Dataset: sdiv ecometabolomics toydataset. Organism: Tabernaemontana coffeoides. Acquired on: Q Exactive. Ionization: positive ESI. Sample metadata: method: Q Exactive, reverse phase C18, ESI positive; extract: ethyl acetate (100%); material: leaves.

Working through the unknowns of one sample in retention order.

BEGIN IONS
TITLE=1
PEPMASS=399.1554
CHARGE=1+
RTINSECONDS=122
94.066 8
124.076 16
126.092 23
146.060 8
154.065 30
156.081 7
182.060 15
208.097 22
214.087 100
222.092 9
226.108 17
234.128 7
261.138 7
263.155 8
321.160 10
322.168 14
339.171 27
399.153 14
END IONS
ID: Ion formula probably C21H23N2O6+.
Annotated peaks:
94.066 C6H8N+
124.076 C7H10NO+
126.092 C7H12NO+
146.060 C9H8NO+
154.065 C11H8N+
156.081 C11H10N+
182.060 C12H8NO+
208.097 C11H14NO3+ loss of C10H9NO3
214.087 C13H12NO2+ loss of C8H11NO4
222.092 C15H12NO+ loss of C6H11NO5
226.108 C11H16NO4+ loss of C10H7NO2
234.128 C17H16N+ loss of C4H7NO6
261.138 C18H17N2+ loss of C3H6O6
263.155 C18H19N2+ loss of C3H4O6
321.160 C20H21N2O2+ loss of CH2O4
399.153 precursor

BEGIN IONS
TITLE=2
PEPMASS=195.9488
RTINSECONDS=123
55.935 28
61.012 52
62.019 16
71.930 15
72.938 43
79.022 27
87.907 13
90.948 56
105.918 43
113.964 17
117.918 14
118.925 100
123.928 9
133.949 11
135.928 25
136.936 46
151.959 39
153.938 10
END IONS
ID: Reads as inorganic or metal-containing ion.

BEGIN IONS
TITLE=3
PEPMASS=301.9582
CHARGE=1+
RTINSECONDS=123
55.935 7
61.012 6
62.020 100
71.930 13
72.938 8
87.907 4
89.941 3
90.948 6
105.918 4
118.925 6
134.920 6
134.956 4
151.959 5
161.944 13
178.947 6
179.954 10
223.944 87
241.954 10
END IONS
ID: Reads as inorganic or metal-containing ion.

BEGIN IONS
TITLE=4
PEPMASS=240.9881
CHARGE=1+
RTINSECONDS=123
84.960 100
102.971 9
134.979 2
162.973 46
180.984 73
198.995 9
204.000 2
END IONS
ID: Reads as inorganic or metal-containing ion.

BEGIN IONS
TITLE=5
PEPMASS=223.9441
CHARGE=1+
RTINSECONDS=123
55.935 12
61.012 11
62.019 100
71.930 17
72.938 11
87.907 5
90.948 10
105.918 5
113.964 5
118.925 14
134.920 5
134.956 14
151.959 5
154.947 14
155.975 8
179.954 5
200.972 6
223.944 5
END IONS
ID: Reads as inorganic or metal-containing ion.

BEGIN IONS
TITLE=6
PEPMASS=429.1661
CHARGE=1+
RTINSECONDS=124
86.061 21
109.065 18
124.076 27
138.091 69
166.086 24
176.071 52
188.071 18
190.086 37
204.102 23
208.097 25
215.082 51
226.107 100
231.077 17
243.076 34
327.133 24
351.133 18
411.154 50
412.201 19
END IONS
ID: Ranked ion formulas (unconfirmed): C22H25N2O7+ (90% of fragment height). Top candidate: [M+H]+ of C22H24N2O7. Assuming C22H25N2O7+: peaks explained: 243.076 C13H11N2O3+, 231.077 C12H11N2O3+, 226.107 C11H16NO4+, 215.082 C12H11N2O2+, 208.097 C11H14NO3+, 204.102 C12H14NO2+, 190.086 C11H12NO2+, 188.071 C11H10NO2+, 176.071 C10H10NO2+, 166.086 C9H12NO2+, 138.091 C8H12NO+, 124.076 C7H10NO+, 109.065 C7H9O+, 86.061 C4H8NO+.

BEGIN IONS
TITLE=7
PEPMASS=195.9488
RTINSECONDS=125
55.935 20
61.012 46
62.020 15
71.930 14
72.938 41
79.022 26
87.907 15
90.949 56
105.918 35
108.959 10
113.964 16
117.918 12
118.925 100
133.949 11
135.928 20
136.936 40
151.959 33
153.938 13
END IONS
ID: Reads as inorganic or metal-containing ion.

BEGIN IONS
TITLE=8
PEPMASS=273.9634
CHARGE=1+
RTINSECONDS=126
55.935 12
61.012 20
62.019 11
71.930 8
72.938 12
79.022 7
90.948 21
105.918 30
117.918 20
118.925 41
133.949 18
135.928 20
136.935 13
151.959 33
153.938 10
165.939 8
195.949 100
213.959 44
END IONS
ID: Reads as inorganic or metal-containing ion.

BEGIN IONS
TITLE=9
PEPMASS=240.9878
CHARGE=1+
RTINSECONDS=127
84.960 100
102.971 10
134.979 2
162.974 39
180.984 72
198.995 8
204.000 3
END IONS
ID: Reads as inorganic or metal-containing ion.

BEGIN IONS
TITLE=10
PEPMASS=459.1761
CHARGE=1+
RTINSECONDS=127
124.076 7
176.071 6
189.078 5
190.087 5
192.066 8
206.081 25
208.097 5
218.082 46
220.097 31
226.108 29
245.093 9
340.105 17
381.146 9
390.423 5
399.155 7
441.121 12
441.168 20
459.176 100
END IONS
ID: Ion formula probably C23H27N2O8+.
Annotated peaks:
124.076 C7H10NO+
176.071 C10H10NO2+
189.078 C11H11NO2+•
190.087 C11H12NO2+
192.066 C10H10NO3+
206.081 C11H12NO3+
208.097 C11H14NO3+
218.082 C12H12NO3+
220.097 C12H14NO3+
226.108 C11H16NO4+
245.093 C13H13N2O3+
340.105 C15H18NO8+ loss of C8H9N
381.146 C21H21N2O5+ loss of C2H6O3
399.155 C21H23N2O6+ loss of C2H4O2
441.168 C23H25N2O7+ loss of H2O
459.176 precursor
Structure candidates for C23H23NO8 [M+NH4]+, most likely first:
COc1ccc2c(c1OC(C)=O)C(=O)OC2C1c2c(cc3c(c2OC)OCO3)CCN1C (0.13)
something else (0.87)

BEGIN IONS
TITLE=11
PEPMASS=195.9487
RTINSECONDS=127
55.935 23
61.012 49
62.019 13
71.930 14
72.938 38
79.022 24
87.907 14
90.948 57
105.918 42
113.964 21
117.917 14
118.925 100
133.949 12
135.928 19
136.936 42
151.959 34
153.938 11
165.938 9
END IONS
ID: Reads as inorganic or metal-containing ion.

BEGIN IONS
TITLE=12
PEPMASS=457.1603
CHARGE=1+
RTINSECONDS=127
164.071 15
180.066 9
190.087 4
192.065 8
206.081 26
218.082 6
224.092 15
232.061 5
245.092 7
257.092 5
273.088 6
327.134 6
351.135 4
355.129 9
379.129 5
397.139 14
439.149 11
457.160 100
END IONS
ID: Ion formula probably C23H25N2O8+.
Annotated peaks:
164.071 C9H10NO2+
180.066 C9H10NO3+
190.087 C11H12NO2+
192.065 C10H10NO3+
206.081 C11H12NO3+
218.082 C12H12NO3+
224.092 C11H14NO4+
232.061 C12H10NO4+
245.092 C13H13N2O3+
257.092 C14H13N2O3+
273.088 C14H13N2O4+ loss of C9H12O4
327.134 C18H19N2O4+ loss of C5H6O4
351.135 C20H19N2O4+ loss of C3H6O4
355.129 C19H19N2O5+ loss of C4H6O3
379.129 C21H19N2O5+ loss of C2H6O3
397.139 C21H21N2O6+ loss of C2H4O2
439.149 C23H23N2O7+ loss of H2O
457.160 precursor

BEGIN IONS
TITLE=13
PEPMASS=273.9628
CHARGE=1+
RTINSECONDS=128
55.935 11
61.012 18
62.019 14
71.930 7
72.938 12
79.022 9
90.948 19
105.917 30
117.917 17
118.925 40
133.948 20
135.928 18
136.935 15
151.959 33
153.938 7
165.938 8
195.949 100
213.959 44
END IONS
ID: Reads as inorganic or metal-containing ion.

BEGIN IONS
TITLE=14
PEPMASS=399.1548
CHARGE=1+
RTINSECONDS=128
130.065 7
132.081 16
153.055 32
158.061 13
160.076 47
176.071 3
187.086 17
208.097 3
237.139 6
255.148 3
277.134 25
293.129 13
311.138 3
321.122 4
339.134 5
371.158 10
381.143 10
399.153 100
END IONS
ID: Mass differences fit C2H4O2 to 339.134. Ranked ion formulas (unconfirmed): C19H22F3N2O4+ (100% of fragment height). Top candidate: [M+H]+ of C19H21F3N2O4. Assuming C19H22F3N2O4+: fragments: 381.143 C19H20F3N2O3+, 371.158 C18H22F3N2O3+, 339.134 C17H18F3N2O2+, 321.122 C17H16F3N2O+, 277.134 C18H17N2O+, 237.139 C16H17N2+, 187.086 C11H11N2O+, 176.071 C10H10NO2+, 160.076 C10H10NO+, 158.061 C10H8NO+, 153.055 C8H9O3+, 132.081 C9H10N+, 130.065 C9H8N+.

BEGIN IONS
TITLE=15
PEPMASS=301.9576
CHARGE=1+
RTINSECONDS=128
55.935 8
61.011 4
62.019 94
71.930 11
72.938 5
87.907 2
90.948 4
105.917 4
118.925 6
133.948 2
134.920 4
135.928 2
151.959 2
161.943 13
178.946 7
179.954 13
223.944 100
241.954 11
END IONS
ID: Reads as inorganic or metal-containing ion.

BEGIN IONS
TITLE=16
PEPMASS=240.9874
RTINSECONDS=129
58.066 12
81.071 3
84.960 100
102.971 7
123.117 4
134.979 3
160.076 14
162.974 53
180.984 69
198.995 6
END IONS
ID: Reads as inorganic or metal-containing ion.

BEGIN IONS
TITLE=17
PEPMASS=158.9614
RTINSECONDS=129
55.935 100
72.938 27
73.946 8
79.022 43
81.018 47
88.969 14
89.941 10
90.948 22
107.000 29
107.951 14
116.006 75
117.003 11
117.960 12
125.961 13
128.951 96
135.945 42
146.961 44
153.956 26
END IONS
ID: Reads as inorganic or metal-containing ion.

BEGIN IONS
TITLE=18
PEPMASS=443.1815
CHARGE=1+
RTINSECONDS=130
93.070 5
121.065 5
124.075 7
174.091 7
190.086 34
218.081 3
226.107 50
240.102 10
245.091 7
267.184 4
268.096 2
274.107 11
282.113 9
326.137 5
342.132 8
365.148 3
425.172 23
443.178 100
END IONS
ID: Mass differences fit H2O to 425.172, C8H13NO5 to 240.102. By mass alone: 93.070 C7H9+. Ranked ion formulas (unconfirmed): C21H28N2NaO7+ (100% of fragment height).

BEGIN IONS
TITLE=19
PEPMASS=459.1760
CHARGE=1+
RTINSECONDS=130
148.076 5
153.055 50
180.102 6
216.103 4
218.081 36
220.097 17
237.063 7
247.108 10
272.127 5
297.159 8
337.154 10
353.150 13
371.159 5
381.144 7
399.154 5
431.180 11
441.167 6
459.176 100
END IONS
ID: Ion formula probably C23H27N2O8+.
Annotated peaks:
148.076 C9H10NO+
153.055 C8H9O3+
180.102 C10H14NO2+
216.103 C13H14NO2+
218.081 C12H12NO3+
220.097 C12H14NO3+
237.063 C8H13O8+
247.108 C13H15N2O3+
272.127 C13H20O6+•
297.159 C18H21N2O2+ loss of C5H6O6
353.150 C20H21N2O4+ loss of C3H6O4
399.154 C21H23N2O6+ loss of C2H4O2
431.180 C22H27N2O7+ loss of CO
441.167 C23H25N2O7+ loss of H2O
459.176 precursor

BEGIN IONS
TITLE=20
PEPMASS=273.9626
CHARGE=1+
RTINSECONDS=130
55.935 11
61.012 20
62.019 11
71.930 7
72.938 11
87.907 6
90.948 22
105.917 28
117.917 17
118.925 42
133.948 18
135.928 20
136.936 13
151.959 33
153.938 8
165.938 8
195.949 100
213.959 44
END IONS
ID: Reads as inorganic or metal-containing ion.

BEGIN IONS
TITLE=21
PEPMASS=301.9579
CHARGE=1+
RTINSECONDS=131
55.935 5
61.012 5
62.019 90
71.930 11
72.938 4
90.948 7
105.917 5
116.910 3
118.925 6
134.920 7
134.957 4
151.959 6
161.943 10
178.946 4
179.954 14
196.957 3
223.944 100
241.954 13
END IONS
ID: Reads as inorganic or metal-containing ion.

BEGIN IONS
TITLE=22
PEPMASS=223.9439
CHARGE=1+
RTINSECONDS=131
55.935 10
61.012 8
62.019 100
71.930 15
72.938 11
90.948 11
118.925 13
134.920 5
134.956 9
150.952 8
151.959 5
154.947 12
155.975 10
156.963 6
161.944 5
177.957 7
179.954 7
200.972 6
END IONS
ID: Reads as inorganic or metal-containing ion.

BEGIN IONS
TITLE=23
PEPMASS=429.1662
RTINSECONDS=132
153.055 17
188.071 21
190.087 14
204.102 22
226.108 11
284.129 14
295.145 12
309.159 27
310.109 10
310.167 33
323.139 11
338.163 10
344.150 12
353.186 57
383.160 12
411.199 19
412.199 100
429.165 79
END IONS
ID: Likely formula C22H24N2O7 ([M+H]+, ion C22H25N2O7+). This scan alone may not settle the call.
Annotated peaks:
153.055 C8H9O3+
188.071 C11H10NO2+
190.087 C11H12NO2+
204.102 C12H14NO2+
226.108 C11H16NO4+
284.129 C17H18NO3+ loss of C5H7NO4
295.145 C18H19N2O2+ loss of C4H6O5
310.109 C18H16NO4+ loss of C4H9NO3
323.139 C19H19N2O3+ loss of C3H6O4
344.150 C19H22NO5+ loss of C3H3NO2
383.160 C21H23N2O5+ loss of CH2O2
429.165 precursor

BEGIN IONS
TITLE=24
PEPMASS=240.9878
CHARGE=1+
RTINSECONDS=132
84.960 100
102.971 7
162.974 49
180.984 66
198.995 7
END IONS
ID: Reads as inorganic or metal-containing ion.

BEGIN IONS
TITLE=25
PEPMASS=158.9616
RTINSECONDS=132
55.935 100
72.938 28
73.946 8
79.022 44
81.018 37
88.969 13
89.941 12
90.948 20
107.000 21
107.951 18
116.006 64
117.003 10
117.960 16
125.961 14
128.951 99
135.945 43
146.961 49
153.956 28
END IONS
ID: Reads as inorganic or metal-containing ion.
